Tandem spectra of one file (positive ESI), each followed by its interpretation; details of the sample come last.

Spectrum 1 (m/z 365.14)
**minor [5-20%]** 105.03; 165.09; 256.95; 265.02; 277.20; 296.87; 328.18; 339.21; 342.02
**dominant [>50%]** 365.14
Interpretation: Ion formula probably C20H22NaO5+. Another ion of the same compound would help confirm this. RT = 0.8 min

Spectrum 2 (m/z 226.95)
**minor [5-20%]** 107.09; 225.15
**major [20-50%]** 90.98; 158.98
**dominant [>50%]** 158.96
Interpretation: Reads as inorganic or metal-containing ion. RT = 9.6 min

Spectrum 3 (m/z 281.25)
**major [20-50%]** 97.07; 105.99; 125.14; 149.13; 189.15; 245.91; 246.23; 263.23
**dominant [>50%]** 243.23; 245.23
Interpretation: Ion formula probably C18H33O2+. RT = 7.7 min

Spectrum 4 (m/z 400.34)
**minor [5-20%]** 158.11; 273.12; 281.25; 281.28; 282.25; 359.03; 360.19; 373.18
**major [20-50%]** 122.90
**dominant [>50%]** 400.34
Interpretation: Ion formula probably C23H46NO4+. A better scan would help confirm this. RT = 6.1 min

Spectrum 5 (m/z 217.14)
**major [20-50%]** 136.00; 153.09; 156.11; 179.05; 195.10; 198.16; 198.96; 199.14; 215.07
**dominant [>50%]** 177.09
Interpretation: Ion formula probably C11H21O4+. A better scan would help confirm this. RT = 4.8 min

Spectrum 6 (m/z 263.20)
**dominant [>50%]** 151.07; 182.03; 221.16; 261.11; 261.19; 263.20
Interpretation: Ion formula probably C15H28NaO2+. Another ion of the same compound would help confirm this. RT = 7.3 min

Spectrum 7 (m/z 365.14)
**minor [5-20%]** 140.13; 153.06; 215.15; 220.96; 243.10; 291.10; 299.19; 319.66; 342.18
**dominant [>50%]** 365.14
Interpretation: Ion formula probably C20H22NaO5+. Another ion of the same compound would help confirm this. RT = 2.4 min

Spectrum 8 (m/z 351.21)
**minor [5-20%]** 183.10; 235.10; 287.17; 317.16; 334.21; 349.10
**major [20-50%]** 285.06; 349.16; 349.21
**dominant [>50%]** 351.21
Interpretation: Ion formula probably C18H32NaO5+. This spectrum alone may not be enough to confirm it. RT = 3.8 min

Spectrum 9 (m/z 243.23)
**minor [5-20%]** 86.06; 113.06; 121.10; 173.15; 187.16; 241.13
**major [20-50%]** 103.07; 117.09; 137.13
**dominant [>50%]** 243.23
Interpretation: Ion formula probably C15H31O2+. A better scan would help confirm this. RT = 7.7 min

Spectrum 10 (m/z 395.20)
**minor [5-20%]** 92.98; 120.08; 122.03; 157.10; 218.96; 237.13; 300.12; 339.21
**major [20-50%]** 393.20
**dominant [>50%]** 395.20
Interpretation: Ion formula probably C19H32NaO7+. Another ion of the same compound would help confirm this. RT = 3.6 min

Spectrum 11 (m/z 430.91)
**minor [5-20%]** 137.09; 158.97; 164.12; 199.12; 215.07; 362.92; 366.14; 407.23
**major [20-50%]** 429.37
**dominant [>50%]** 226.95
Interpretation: Reads as inorganic or metal-containing ion. A better scan would help confirm this. RT = 9.7 min

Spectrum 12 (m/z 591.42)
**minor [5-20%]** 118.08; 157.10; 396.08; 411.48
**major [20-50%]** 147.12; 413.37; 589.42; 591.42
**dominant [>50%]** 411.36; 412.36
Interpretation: Ion formula probably C35H59O7+. RT = 7.7 min

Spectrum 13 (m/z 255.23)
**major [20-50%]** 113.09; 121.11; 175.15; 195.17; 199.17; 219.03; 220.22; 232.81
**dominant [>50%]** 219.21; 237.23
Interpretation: Ion formula probably C16H31O2+. RT = 6.5 min

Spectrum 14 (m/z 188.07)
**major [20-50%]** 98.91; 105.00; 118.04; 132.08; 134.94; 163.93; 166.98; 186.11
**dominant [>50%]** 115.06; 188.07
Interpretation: Ion formula probably C11H10NO2+. A better scan would help confirm this. RT = 1.5 min

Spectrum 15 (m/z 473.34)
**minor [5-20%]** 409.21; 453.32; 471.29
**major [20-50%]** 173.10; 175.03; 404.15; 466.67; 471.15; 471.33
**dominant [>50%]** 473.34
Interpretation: Ion formula probably C24H50NaO7+. Another ion of the same compound would help confirm this. RT = 6.7 min

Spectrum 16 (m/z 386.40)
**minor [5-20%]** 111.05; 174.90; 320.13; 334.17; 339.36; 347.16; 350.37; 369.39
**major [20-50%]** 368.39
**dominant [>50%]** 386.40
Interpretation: Ion formula probably C24H52NO2+. RT = 7.6 min

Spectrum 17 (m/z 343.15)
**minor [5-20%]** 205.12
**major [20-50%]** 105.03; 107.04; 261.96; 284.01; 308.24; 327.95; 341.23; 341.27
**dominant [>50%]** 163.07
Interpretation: Ion formula probably C20H23O5+. A better scan would help confirm this. RT = 1.7 min

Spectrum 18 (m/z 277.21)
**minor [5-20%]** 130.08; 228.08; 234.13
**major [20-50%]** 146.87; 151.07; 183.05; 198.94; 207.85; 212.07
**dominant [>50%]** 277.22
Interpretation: Ion formula probably C16H30NaO2+. Another ion of the same compound would help confirm this. RT = 7.6 min

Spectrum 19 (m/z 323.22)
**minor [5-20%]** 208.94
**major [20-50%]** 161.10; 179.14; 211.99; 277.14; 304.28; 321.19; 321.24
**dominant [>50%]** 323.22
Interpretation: Ion formula probably C17H32NaO4+. Another ion of the same compound would help confirm this. RT = 6.4 min

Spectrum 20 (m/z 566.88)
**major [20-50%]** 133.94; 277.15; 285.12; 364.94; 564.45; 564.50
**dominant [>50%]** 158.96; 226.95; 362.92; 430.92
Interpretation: Reads as inorganic or metal-containing ion. RT = 9.3 min

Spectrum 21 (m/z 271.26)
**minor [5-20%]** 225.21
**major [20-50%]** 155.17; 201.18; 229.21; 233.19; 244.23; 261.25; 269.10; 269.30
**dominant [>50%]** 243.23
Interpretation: Ion formula probably C17H35O2+. A better scan would help confirm this. RT = 9.0 min

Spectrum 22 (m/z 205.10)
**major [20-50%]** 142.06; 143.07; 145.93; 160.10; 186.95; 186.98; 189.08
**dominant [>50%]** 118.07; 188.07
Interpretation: Ion C11H13N2O2+, likely [M+H]+ of C11H12N2O2; structure open. RT = 0.8 min.
Candidates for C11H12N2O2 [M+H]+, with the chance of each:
  Tryptophan, NC(Cc1c[nH]c2ccccc12)C(=O)O (0.34)
  not listed (0.66)

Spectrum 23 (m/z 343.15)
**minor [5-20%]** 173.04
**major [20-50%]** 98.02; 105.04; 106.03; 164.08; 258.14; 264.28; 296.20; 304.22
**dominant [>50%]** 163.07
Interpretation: Likely Di(propylene glycol) dibenzoate, CC(COCC(C)OC(=O)c1ccccc1)OC(=O)c1ccccc1 (C20H22O5, [M+H]+). RT = 0.9 min

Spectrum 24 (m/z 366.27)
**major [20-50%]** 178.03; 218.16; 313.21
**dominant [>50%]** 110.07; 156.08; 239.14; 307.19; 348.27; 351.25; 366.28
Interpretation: Ion formula probably C20H36N3O3+. RT = 5.4 min

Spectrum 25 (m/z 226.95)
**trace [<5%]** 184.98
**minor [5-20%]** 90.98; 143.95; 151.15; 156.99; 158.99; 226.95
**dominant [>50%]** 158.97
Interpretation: Reads as inorganic or metal-containing ion. RT = 9.9 min

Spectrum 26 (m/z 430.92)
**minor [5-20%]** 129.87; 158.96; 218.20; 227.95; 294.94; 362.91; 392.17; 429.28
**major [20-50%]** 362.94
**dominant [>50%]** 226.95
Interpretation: Reads as inorganic or metal-containing ion. RT = 9.8 min

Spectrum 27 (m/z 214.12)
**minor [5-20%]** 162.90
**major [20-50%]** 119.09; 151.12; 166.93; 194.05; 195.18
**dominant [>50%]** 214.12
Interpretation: Composition C12H17NNaO+; not identified further. Another ion of the same compound would help confirm this. RT = 4.7 min

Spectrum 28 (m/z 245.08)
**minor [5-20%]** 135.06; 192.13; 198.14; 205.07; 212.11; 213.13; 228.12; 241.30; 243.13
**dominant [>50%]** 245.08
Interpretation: Ion formula probably C12H14NaO4+. Another ion of the same compound would help confirm this. RT = 5.2 min

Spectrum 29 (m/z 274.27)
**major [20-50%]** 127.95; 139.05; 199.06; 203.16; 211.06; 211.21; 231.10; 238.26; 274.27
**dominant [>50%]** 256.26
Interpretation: Ion formula probably C16H36NO2+. RT = 5.4 min

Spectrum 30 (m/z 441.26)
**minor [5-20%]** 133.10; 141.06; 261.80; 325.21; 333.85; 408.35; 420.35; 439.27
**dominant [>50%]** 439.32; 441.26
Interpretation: Ion formula probably C22H42KO6+. Another ion of the same compound would help confirm this. RT = 7.8 min

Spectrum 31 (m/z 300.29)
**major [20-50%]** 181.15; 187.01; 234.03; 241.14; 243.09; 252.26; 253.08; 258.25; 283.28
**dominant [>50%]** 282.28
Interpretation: Composition C18H38NO2+; not identified further. RT = 5.8 min

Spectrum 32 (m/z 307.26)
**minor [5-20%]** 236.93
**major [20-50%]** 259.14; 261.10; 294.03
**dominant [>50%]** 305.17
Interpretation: Ion formula probably C18H36NaO2+. Another ion of the same compound would help confirm this. RT = 9.2 min

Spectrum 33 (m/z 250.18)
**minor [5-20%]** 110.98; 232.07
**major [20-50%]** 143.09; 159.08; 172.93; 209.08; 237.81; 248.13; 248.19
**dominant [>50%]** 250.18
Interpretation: Ion formula probably C13H25NNaO2+. Another ion of the same compound would help confirm this. RT = 4.9 min

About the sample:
Species: Homo sapiens
Mass spectrometer: maXis
This injection: method: electrospray ionization (positive), C18 reverse phase, maXis Impact; clinical group: healthy; extract: ethanol-water (1:1); material: skin swab
Study: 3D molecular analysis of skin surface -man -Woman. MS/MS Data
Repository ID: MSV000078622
